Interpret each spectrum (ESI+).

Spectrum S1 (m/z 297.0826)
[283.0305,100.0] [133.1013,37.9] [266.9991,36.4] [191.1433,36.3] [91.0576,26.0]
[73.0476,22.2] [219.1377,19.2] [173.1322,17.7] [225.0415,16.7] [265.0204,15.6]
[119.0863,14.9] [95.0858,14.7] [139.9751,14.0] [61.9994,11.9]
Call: Fragments with one fitting formula: 95.0858 C7H11+. Retention 9.6 min.

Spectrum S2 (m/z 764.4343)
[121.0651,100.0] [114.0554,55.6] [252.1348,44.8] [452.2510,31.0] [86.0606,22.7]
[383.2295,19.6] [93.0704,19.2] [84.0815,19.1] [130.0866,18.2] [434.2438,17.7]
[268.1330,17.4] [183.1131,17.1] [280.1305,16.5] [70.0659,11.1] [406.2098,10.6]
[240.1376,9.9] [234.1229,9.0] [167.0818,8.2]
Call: Ion formula probably C40H58N7O8+. (p = 0.56). Retention 9.6 min.
Peak formulas, by exact mass: 452.2510 C21H34N5O6+; 434.2438 C26H32N3O3+; 406.2098 C19H28N5O5+; 383.2295 C18H31N4O5+; 268.1330 C17H18NO2+; 252.1348 C12H18N3O3+; 183.1131 C9H15N2O2+; 167.0818 C8H11N2O2+; 130.0866 C6H12NO2+; 121.0651 C8H9O+; 114.0554 C5H8NO2+; 93.0704 C7H9+; 86.0606 C4H8NO+; 84.0815 C5H10N+; 70.0659 C4H8N+

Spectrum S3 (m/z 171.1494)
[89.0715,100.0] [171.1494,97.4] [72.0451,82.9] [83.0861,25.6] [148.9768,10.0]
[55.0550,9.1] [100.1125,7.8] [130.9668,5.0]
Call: Likely formula C9H18N2O ([M+H]+, ion C9H19N2O+). (p = 0.89). Retention 9.6 min.
Chance of each structure for C9H18N2O [M+H]+: 3-Cyclohexyl-1,1-dimethylurea, CN(C)C(=O)NC1CCCCC1 0.14; not listed 0.86
Peak formulas, by exact mass: 171.1494 C9H19N2O+ (precursor); 100.1125 C6H14N+; 89.0715 C3H9N2O+; 83.0861 C6H11+; 72.0451 C3H6NO+; 55.0550 C4H7+

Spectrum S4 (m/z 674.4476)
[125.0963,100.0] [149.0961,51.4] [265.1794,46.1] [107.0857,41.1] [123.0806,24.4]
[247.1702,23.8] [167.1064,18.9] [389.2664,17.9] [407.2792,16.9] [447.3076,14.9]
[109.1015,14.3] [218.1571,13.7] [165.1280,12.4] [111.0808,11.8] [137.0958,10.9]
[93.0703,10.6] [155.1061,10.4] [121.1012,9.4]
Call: [M+NH4]+ of C35H60O11; a weak lead is Monensin B, COC(C(C)C(=O)O)C(C)C1OC2(CCC(C)(C3CCC(C)(C4OC(C5OC(O)(CO)C(C)CC5C)CC4C)O3)O2)CC(O)C1C or something close to it. Likely class: Fatty Acyls. (p = 0.52). Retention 9.7 min.
Chance of each structure for C35H60O11 [M+NH4]+: Monensin B, COC(C(C)C(=O)O)C(C)C1OC2(CCC(C)(C3CCC(C)(C4OC(C5OC(O)(CO)C(C)CC5C)CC4C)O3)O2)CC(O)C1C 0.24; CCC1(C2OC(C3OC(O)(CO)C(C)CC3C)CC2C)CCC(C2(C)CCC3(CC(O)C(C)C(C(C)C(O)C(C)C(=O)O)O3)O2)O1 0.05; not listed 0.71
Peak formulas, by exact mass: 407.2792 C24H39O5+; 265.1794 C16H25O3+; 247.1702 C16H23O2+; 167.1064 C10H15O2+; 165.1280 C11H17O+; 155.1061 C9H15O2+; 149.0961 C10H13O+; 137.0958 C9H13O+; 125.0963 C8H13O+; 123.0806 C8H11O+; 121.1012 C9H13+; 111.0808 C7H11O+; 109.1015 C8H13+; 107.0857 C8H11+; 93.0703 C7H9+

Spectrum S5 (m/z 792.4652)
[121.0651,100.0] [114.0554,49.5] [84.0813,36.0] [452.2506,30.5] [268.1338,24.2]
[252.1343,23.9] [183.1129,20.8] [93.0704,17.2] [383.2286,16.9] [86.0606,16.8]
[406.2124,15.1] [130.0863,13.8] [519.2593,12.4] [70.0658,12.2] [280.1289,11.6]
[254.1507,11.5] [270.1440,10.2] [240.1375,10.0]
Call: Fragments with one fitting formula: 130.0863 C6H12NO2+, 121.0651 C8H9O+, 114.0554 C5H8NO2+, 93.0704 C7H9+, 86.0606 C4H8NO+, 84.0813 C5H10N+, 70.0658 C4H8N+. Retention 9.7 min.

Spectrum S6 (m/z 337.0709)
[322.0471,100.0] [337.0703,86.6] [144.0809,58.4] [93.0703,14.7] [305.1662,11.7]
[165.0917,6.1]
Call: Fragments with one fitting formula: 165.0917 C10H13O2+, 144.0809 C10H10N+, 93.0703 C7H9+. Retention 9.7 min.

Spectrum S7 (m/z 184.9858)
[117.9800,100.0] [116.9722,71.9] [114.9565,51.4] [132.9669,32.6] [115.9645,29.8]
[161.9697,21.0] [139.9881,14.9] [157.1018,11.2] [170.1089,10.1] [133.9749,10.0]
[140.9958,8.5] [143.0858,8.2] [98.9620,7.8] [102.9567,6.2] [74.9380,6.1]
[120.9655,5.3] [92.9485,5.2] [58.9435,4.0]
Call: Reads as inorganic or metal-containing ion. (p = 0.80). Retention 9.7 min.

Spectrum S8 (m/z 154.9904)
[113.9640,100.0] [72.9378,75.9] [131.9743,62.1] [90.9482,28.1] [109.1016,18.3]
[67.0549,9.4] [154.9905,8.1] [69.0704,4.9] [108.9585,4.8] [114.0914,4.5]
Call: Reads as inorganic or metal-containing ion. (p = 0.80). Retention 9.7 min.

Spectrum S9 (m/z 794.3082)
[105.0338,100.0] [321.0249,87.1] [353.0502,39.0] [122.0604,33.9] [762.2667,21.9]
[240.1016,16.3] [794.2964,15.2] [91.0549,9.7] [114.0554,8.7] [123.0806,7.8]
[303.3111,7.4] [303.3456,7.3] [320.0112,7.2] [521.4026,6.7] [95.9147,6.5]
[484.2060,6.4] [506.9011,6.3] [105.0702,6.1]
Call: Fragments with one fitting formula: 123.0806 C8H11O+, 122.0604 C7H8NO+, 114.0554 C5H8NO2+, 105.0702 C8H9+, 91.0549 C7H7+. Retention 9.7 min.

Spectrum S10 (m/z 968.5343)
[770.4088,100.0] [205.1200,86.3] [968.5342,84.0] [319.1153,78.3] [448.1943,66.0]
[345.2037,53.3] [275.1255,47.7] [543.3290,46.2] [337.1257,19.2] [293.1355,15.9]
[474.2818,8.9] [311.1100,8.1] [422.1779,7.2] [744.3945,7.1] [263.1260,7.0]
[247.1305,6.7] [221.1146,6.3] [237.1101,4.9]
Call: [M+Na]+ of C51H79NO15, probably COC(CC1CCC(C)C(O)(C(=O)C(=O)N2CCCCC2C(=O)OC(CC(=O)C(C)C=C(C)C(O)C(OC)C(=O)C(C)CC(C)C=CC=O)C(C)CC2CCC(O)C(OC)C2)O1)C(C)=CC=O. (p = 0.70). Retention 9.8 min.
Chance of each structure for C51H79NO15 [M+Na]+: COC(CC1CCC(C)C(O)(C(=O)C(=O)N2CCCCC2C(=O)OC(CC(=O)C(C)C=C(C)C(O)C(OC)C(=O)C(C)CC(C)C=CC=O)C(C)CC2CCC(O)C(OC)C2)O1)C(C)=CC=O 0.70; not listed 0.30
Peak formulas, by exact mass: 968.5342 C51H79NNaO15+ (precursor); 770.4088 C40H61NNaO12+; 543.3290 C30H48NaO7+; 474.2818 C25H41NNaO6+; 448.1943 C21H31NNaO8+; 422.1779 C19H29NNaO8+; 345.2037 C19H30NaO4+; 337.1257 C15H22NaO7+; 319.1153 C15H20NaO6+; 311.1100 C13H20NaO7+; 293.1355 C14H22NaO5+; 275.1255 C14H20NaO4+; 263.1260 C13H20NaO4+; 247.1305 C13H20NaO3+; 237.1101 C11H18NaO4+; 221.1146 C11H18NaO3+; 205.1200 C11H18NaO2+

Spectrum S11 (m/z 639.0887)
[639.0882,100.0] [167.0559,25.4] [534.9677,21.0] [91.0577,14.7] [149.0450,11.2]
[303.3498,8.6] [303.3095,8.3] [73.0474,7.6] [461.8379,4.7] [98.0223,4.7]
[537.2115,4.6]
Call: Reads as siloxane background ion. (p = 0.95). Retention 9.8 min.

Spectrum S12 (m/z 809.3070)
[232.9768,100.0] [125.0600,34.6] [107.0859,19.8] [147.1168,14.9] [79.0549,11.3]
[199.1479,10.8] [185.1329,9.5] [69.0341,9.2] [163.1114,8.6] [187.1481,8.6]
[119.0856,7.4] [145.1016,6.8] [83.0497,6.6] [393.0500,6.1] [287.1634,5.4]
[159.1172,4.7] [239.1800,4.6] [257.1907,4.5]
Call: [M+H]+ of C41H54Cl2O12; a weak lead is CCc1c(Cl)c(O)c(Cl)c(O)c1C(=O)OC1C(C)OC(OCC2=CC=CCC(O)C(C)=CC(CC)C=C(C)C=C(C)C3CC(OC2=O)C(C)O3)C(OC)C1O or something close to it. (p = 0.51). Retention 9.8 min.
Chance of each structure: CCc1c(Cl)c(O)c(Cl)c(O)c1C(=O)OC1C(C)OC(OCC2=CC=CCC(O)C(C)=CC(CC)C(O)C(C)=CC(C)=CCC(C(C)O)OC2=O)C(OC)C1O as [M+H-H2O]+ 0.30; CCc1c(Cl)c(O)c(Cl)c(O)c1C(=O)OC1C(C)OC(OCC2=CC=CCC(O)C(C)=CC(CC)C=C(C)C=C(C)C3CC(OC2=O)C(C)O3)C(OC)C1O as [M+H]+ 0.10; not listed 0.60
Peak formulas, by exact mass: 393.0500 C16H19Cl2O7+; 257.1907 C18H25O+; 239.1800 C18H23+; 232.9768 C9H7Cl2O3+; 199.1479 C15H19+; 187.1481 C14H19+; 185.1329 C14H17+; 163.1114 C11H15O+; 159.1172 C12H15+; 147.1168 C11H15+; 145.1016 C11H13+; 125.0600 C7H9O2+; 119.0856 C9H11+; 107.0859 C8H11+; 83.0497 C5H7O+; 79.0549 C6H7+; 69.0341 C4H5O+

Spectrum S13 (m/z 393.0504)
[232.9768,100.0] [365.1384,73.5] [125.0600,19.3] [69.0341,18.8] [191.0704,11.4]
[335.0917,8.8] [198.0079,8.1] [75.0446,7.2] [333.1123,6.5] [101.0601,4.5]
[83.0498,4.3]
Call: Likely formula C16H18Cl2O7 ([M+H]+, ion C16H19Cl2O7+). This scan alone may not settle the call. (p = 0.81). Retention 9.8 min.
Chance of each structure for C16H20Cl2O8 [M+H-H2O]+: CCc1c(Cl)c(O)c(Cl)c(O)c1C(=O)OC1C(C)OC(O)C(OC)C1O 0.07; CCc1c(Cl)c(O)c(Cl)c(O)c1C(=O)OC1C(O)C(C)OC(O)C1OC 0.04; not listed 0.89
Peak formulas, by exact mass: 232.9768 C9H7Cl2O3+; 191.0704 C11H11O3+; 125.0600 C7H9O2+; 101.0601 C5H9O2+; 83.0498 C5H7O+; 75.0446 C3H7O2+; 69.0341 C4H5O+

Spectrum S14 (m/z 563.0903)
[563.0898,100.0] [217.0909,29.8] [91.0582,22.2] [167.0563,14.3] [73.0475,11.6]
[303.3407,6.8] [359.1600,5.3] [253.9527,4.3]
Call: Reads as siloxane background ion. This scan alone may not settle the call. (p = 0.93). Retention 9.8 min.

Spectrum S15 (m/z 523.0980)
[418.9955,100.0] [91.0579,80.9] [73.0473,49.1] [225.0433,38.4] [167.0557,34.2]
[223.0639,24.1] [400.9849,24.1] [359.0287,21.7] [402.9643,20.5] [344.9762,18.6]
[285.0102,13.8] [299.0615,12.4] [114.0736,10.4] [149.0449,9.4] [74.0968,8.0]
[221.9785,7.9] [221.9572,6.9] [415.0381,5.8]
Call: Reads as siloxane background ion. (p = 0.95). Retention 9.9 min.

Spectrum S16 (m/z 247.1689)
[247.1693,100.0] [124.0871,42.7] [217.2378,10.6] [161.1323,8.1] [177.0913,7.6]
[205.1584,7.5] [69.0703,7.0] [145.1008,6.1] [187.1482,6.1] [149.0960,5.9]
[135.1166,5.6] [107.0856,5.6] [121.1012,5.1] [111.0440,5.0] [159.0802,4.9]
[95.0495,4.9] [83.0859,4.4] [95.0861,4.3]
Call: Ion formula probably C16H23O2+. (p = 0.55). Retention 9.9 min.
Peak formulas, by exact mass: 247.1693 C16H23O2+ (precursor); 205.1584 C14H21O+; 187.1482 C14H19+; 177.0913 C11H13O2+; 161.1323 C12H17+; 159.0802 C11H11O+; 149.0960 C10H13O+; 145.1008 C11H13+; 135.1166 C10H15+; 121.1012 C9H13+; 111.0440 C6H7O2+; 107.0856 C8H11+; 95.0861 C7H11+; 95.0495 C6H7O+; 83.0859 C6H11+; 69.0703 C5H9+

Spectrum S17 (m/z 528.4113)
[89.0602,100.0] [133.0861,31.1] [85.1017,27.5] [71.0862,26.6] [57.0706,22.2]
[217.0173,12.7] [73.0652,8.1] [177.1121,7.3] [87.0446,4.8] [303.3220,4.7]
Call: Likely CCCCCCCCCCOCCOCCOCCOCCOCCOCCOCCOCCO or a close isomer (C26H54O9, [M+NH4]+). (p = 0.70). Retention 9.9 min.
Chance of each structure for C26H54O9 [M+NH4]+: CCCCCCCCCCOCCOCCOCCOCCOCCOCCOCCOCCO 0.70; not listed 0.30
Peak formulas, by exact mass: 177.1121 C8H17O4+; 133.0861 C6H13O3+; 89.0602 C4H9O2+; 87.0446 C4H7O2+; 85.1017 C6H13+; 73.0652 C4H9O+; 71.0862 C5H11+; 57.0706 C4H9+

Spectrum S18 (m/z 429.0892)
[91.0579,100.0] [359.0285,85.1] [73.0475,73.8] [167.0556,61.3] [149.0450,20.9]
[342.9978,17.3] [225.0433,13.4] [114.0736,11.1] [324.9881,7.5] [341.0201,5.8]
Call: Reads as siloxane background ion. (p = 0.95). Retention 9.9 min.

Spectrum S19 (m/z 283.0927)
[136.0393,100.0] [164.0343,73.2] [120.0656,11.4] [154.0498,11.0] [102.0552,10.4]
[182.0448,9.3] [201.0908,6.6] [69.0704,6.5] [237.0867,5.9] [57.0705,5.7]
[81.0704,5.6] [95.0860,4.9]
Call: Tentatively N-(3-formamido-2-hydroxybenzoyl)-l-threonine, CC(O)C(NC(=O)c1cccc(NC=O)c1O)C(=O)O (C12H14N2O6, [M+H]+). (p = 0.54). Retention 9.9 min.
Chance of each structure for C12H14N2O6 [M+H]+: N-(3-formamido-2-hydroxybenzoyl)-l-threonine, CC(O)C(NC(=O)c1cccc(NC=O)c1O)C(=O)O 0.54; CC(OC(=O)c1cccc(NC=O)c1O)C(N)C(=O)O (in silico) 0.04; COC(=O)C(CO)NC(=O)c1cccc(NC=O)c1O 0.04; not listed 0.38
Peak formulas, by exact mass: 237.0867 C11H13N2O4+; 182.0448 C8H8NO4+; 164.0343 C8H6NO3+; 154.0498 C7H8NO3+; 136.0393 C7H6NO2+; 120.0656 C4H10NO3+; 102.0552 C4H8NO2+; 95.0860 C7H11+; 81.0704 C6H9+; 69.0704 C5H9+; 57.0705 C4H9+

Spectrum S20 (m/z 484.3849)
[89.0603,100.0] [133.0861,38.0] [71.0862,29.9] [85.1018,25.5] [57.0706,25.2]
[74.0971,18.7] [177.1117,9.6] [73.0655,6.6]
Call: [M+NH4]+ of C24H50O8; a weak lead is CCCCCCCCCCOCCOCCOCCOCCOCCOCCOCCO or something close to it. (p = 0.66). Retention 9.9 min.
Chance of each structure for C24H50O8 [M+NH4]+: CCCCCCCCCCOCCOCCOCCOCCOCCOCCOCCO 0.66; not listed 0.34
Peak formulas, by exact mass: 177.1117 C8H17O4+; 133.0861 C6H13O3+; 89.0603 C4H9O2+; 85.1018 C6H13+; 73.0655 C4H9O+; 71.0862 C5H11+; 57.0706 C4H9+

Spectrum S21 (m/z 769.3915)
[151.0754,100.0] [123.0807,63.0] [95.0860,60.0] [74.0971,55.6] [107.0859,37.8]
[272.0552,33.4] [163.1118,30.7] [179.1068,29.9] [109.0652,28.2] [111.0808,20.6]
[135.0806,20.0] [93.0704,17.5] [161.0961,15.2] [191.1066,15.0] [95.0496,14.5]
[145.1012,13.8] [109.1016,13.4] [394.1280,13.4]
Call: [M+H]+ of C41H56N2O12; a weak lead is CCCNCc1c2c(O)c3c(O)c(C)c4c(c3c1O)C(=O)C(C)(OC=CC(OC)C(C)C(OC(C)=O)C(C)C(O)C(C)C(O)C(C)C=CC=C(C)C(=O)N2)O4 or something close to it. (p = 0.52). Retention 10.0 min.
Chance of each structure for C41H56N2O12 [M+H]+: CCN(CC)C(=O)COc1cc2c(O)c3c(O)c(C)c4c(c13)C(=O)C(C)(OC=CC(OC)C(C)C(O)C(C)C(O)C(C)C(O)C(C)C=CC=C(C)C(=O)N2)O4 0.29; CCCNCc1c2c(O)c3c(O)c(C)c4c(c3c1O)C(=O)C(C)(OC=CC(OC)C(C)C(OC(C)=O)C(C)C(O)C(C)C(O)C(C)C=CC=C(C)C(=O)N2)O4 0.07; not listed 0.64
Peak formulas, by exact mass: 394.1280 C22H20NO6+; 272.0552 C14H10NO5+; 191.1066 C12H15O2+; 179.1068 C11H15O2+; 163.1118 C11H15O+; 161.0961 C11H13O+; 151.0754 C9H11O2+; 145.1012 C11H13+; 135.0806 C9H11O+; 123.0807 C8H11O+; 111.0808 C7H11O+; 109.1016 C8H13+; 109.0652 C7H9O+; 107.0859 C8H11+; 95.0860 C7H11+; 95.0496 C6H7O+; 93.0704 C7H9+; 74.0971 C4H12N+

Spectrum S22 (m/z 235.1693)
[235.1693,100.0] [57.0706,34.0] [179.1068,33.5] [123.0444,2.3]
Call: Tentatively 3,5-Ditert-butyl-4-hydroxybenzaldehyde, CC(C)(C)c1cc(C=O)cc(C(C)(C)C)c1O (C15H22O2, [M+H]+). (p = 0.59). Retention 10.0 min.
Chance of each structure for C15H22O2 [M+H]+: 3,5-Ditert-butyl-4-hydroxybenzaldehyde, CC(C)(C)c1cc(C=O)cc(C(C)(C)C)c1O 0.59; 3,5-Di-tert-butylsalicylaldehyde, CC(C)(C)c1cc(C=O)c(O)c(C(C)(C)C)c1 0.06; not listed 0.35
Peak formulas, by exact mass: 235.1693 C15H23O2+ (precursor); 179.1068 C11H15O2+; 123.0444 C7H7O2+; 57.0706 C4H9+

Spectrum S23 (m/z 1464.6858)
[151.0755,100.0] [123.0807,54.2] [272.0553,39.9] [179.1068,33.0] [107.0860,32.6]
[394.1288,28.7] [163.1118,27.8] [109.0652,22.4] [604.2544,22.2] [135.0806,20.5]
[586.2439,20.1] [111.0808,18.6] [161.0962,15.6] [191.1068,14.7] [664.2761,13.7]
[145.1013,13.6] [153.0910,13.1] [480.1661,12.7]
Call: Fragments with one fitting formula: 163.1118 C11H15O+, 145.1013 C11H13+, 135.0806 C9H11O+, 123.0807 C8H11O+, 111.0808 C7H11O+, 109.0652 C7H9O+, 107.0860 C8H11+. Retention 10.0 min.

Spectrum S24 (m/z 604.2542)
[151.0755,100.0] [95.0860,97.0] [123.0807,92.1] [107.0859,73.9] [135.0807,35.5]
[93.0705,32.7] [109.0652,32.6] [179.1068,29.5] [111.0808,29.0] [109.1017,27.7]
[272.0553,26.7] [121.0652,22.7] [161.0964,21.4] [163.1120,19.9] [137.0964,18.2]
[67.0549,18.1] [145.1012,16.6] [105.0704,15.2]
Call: Ion formula probably C34H38NO9+. (p = 0.59). Retention 10.0 min.
Chance of each structure for C34H41NO11 [M+H-2H2O]+: Demethyl-desacetyl-rifamycin S, CC1=CC=CC(C)C(O)C(C)C(O)C(C)C(O)C(C)C(O)C=COC2(C)Oc3c(C)c(O)c4c(c3C2=O)C(=O)C=C(NC1=O)C4=O 0.10; not listed 0.90
Peak formulas, by exact mass: 272.0553 C14H10NO5+; 179.1068 C11H15O2+; 163.1120 C11H15O+; 161.0964 C11H13O+; 151.0755 C9H11O2+; 145.1012 C11H13+; 137.0964 C9H13O+; 135.0807 C9H11O+; 123.0807 C8H11O+; 121.0652 C8H9O+; 111.0808 C7H11O+; 109.1017 C8H13+; 109.0652 C7H9O+; 107.0859 C8H11+; 105.0704 C8H9+; 95.0860 C7H11+; 93.0705 C7H9+; 67.0549 C5H7+

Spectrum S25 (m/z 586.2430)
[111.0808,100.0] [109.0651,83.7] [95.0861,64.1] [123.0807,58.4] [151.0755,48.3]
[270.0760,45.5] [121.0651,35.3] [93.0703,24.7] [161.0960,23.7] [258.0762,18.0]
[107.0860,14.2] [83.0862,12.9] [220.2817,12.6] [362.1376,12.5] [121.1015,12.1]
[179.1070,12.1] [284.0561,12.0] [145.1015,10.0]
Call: Fragments with one fitting formula: 145.1015 C11H13+, 123.0807 C8H11O+, 121.1015 C9H13+, 121.0651 C8H9O+, 111.0808 C7H11O+, 109.0651 C7H9O+, 107.0860 C8H11+, 95.0861 C7H11+, 93.0703 C7H9+, 83.0862 C6H11+. Formula candidates: C34H36NO8+ (93% of fragment height). Retention 10.0 min.

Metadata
Mass spectrometer: Q Exactive HF
Preparation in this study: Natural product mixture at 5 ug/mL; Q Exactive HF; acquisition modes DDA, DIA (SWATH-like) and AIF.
Material: mixture of natural product standards
Run type: standard
Dose: 5 ug/mL
Method: data-dependent acquisition (DDA), Q Exactive HF
Data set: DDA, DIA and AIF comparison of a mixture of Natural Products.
Keywords: DDA MS/MS, DIA, AIF, Natural Products
MassIVE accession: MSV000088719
